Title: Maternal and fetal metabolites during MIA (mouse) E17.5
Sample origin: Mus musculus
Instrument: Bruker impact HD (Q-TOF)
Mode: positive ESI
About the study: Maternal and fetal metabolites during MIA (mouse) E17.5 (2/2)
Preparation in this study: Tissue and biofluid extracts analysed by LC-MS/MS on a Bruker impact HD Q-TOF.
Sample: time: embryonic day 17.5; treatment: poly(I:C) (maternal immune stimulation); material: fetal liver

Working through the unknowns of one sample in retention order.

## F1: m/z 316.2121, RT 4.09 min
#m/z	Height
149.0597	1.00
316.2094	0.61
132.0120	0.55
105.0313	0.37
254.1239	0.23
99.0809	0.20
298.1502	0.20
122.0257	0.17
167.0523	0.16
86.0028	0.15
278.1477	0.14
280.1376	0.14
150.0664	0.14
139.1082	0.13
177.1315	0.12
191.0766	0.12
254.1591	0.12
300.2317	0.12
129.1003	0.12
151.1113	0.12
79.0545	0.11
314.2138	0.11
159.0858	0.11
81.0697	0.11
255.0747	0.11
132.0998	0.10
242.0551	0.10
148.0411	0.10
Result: Peaks explained: 149.0597 C9H9O2+, 99.0809 C6H11O+. Best ion formula, uncertain: C16H30NO5+.

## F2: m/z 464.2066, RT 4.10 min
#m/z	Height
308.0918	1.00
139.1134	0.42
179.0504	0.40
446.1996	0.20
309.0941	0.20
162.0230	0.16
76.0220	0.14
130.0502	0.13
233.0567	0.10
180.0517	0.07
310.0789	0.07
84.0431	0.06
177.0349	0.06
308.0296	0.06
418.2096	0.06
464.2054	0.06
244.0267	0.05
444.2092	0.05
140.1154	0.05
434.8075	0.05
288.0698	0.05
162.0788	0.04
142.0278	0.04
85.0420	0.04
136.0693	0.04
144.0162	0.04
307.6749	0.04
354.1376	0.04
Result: Peaks explained: 308.0918 C10H18N3O6S+, 233.0567 C11H9N2O4+, 179.0504 C13H7O+, 162.0230 C5H8NO3S+, 130.0502 C5H8NO3+, 76.0220 C2H6NS+. [M+H]+ of C19H33N3O8S; probably 4-hydroxynonenal glutathione, CCCCCC(O)C(CC=O)SCC(NC(=O)CCC(N)C(=O)O)C(=O)NCC(=O)O or a near isomer.
Structure candidates for C19H33N3O8S [M+H]+, most likely first: GSHNA, CCCCCC1OC(O)CC1SCC(NC(=O)CCC(N)C(=O)O)C(=O)NCC(=O)O: 0.30; 4-hydroxynonenal glutathione, CCCCCC(O)C(CC=O)SCC(NC(=O)CCC(N)C(=O)O)C(=O)NCC(=O)O: 0.24; none of these: 0.46

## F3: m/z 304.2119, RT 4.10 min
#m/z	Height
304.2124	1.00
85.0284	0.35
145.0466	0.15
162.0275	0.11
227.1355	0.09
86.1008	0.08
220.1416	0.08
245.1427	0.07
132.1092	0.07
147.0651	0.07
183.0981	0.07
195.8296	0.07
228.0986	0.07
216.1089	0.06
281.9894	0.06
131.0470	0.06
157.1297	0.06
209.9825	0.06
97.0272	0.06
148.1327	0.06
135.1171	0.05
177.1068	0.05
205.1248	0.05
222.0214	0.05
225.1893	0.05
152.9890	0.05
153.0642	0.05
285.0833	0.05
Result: Best ion formula, uncertain: C15H30NO5+. This scan alone may not settle the call.

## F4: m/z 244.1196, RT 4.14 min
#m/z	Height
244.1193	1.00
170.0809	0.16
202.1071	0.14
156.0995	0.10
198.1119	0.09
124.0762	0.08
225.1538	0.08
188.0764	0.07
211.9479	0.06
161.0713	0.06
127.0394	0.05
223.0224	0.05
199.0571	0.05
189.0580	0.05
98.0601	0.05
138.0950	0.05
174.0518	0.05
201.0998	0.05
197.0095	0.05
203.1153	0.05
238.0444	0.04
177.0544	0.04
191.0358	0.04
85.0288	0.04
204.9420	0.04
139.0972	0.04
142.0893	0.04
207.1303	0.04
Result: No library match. Formula: undetermined. Losses from the precursor: C6H10O4 to 98.0601. Small ions: 85.0288 C4H5O2+.

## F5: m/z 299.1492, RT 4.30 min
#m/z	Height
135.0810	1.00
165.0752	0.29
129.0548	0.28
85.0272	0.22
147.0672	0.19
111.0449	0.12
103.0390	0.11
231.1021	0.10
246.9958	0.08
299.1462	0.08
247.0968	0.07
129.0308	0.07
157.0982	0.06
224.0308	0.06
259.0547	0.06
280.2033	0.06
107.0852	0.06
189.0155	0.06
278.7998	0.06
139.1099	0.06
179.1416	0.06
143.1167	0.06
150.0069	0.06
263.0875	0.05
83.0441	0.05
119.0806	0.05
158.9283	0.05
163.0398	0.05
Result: Fragments: 165.0752 C6H13O5+, 135.0810 C9H11O+, 129.0548 C6H9O3+. Best ion formula, uncertain: C15H23O6+.
Structure candidates for C15H22O6 [M+H]+, most likely first: Cc1ccc(C2OC(CO)C(O)C(C(O)CO)O2)cc1C: 0.10; 2-[2-(4-methoxyphenyl)ethoxy]-6-methyloxane-3,4,5-triol, COc1ccc(CCOC2OC(C)C(O)C(O)C2O)cc1: 0.04; none of these: 0.86

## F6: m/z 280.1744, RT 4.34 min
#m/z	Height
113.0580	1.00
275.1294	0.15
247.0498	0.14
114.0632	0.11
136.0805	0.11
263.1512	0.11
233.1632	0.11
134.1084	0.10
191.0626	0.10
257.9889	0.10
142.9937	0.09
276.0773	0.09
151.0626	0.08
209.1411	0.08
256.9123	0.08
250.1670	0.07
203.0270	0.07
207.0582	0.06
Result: Best ion formula, uncertain: C12H26NO6+. This scan alone may not settle the call. Some main peaks are unassigned, so the spectrum may be mixed.

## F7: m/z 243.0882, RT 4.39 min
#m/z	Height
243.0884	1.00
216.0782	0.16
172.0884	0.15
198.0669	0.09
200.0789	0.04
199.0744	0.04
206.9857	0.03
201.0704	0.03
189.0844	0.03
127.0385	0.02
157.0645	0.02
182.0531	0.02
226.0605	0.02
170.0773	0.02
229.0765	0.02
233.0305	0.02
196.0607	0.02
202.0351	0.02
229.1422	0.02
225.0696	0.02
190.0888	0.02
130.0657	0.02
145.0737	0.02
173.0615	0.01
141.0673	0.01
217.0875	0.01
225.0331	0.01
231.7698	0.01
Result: Tentatively lumichrome, Cc1cc2nc3[nH]c(=O)[nH]c(=O)c3nc2cc1C (C12H10N4O2, [M+H]+).

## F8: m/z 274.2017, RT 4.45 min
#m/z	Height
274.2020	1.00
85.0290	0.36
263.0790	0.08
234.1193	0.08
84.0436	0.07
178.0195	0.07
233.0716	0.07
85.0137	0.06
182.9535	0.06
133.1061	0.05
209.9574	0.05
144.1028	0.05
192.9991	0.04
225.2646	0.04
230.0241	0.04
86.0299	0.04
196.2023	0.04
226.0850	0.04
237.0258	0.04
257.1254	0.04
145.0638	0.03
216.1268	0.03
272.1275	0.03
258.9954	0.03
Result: Main product ions: 85.0290 C4H5O2+, 84.0436 C4H6NO+. Best ion formula, uncertain: C14H28NO4+.

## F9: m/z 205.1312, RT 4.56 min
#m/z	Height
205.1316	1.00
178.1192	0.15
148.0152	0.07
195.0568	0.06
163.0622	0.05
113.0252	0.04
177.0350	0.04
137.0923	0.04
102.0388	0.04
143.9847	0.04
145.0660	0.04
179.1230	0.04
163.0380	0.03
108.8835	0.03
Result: Ion formula C10H18N2NaO+; adduct and structure open. This ion alone may not settle the call.

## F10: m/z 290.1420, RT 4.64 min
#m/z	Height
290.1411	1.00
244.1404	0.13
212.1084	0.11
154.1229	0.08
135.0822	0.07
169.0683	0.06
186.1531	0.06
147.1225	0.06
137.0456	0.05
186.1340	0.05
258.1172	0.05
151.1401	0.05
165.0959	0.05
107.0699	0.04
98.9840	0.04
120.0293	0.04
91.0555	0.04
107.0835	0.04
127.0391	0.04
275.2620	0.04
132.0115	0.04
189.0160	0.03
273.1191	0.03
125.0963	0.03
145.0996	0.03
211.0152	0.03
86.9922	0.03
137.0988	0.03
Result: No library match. Formula: undetermined. Losses from the precursor: CH4O to 258.1172. Small ions: 107.0699 C4H11O3+.

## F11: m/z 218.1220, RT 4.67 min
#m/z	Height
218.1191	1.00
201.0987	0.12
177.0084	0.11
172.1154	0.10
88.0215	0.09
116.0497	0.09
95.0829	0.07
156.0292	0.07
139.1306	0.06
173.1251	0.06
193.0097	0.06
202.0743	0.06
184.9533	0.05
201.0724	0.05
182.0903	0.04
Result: Best ion formula, uncertain: C10H20NO2S+. This scan alone may not settle the call.

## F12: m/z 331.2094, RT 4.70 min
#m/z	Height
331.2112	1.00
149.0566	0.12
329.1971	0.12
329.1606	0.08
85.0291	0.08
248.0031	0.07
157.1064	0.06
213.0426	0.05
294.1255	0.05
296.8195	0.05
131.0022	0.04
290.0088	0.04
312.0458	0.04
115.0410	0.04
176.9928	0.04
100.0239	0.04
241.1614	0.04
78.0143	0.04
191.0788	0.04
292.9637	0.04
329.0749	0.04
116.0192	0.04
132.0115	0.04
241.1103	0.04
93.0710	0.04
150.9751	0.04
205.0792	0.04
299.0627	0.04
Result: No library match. Formula: undetermined. Small ions: 93.0710 C7H9+, 85.0291 C4H5O2+.

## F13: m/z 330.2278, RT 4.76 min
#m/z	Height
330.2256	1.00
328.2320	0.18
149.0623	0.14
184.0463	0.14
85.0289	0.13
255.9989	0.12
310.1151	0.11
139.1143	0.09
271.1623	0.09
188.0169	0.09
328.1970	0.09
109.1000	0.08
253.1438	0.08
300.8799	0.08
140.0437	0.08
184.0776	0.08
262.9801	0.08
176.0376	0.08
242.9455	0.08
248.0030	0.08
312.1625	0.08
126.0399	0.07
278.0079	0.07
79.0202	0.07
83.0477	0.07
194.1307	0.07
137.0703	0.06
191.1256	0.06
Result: Best ion formula, uncertain: C17H32NO5+. This scan alone may not settle the call.

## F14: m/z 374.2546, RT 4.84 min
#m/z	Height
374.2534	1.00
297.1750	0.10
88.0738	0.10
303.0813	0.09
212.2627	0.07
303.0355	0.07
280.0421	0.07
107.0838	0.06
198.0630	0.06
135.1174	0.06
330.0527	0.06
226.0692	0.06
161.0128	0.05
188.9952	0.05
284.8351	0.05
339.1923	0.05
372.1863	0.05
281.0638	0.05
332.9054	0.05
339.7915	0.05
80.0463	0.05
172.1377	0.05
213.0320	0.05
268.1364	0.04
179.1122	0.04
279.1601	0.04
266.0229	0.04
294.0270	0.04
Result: Best ion formula, uncertain: C19H36NO6+. This scan alone may not settle the call.

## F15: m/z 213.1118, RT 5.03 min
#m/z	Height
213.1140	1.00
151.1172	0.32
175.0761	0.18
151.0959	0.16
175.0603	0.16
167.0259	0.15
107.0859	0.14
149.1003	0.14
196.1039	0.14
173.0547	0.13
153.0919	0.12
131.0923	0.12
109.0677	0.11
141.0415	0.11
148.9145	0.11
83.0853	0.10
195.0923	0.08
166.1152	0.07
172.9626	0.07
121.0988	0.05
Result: Best ion formula, uncertain: C11H17O4+. This spectrum alone may not be enough to confirm it.
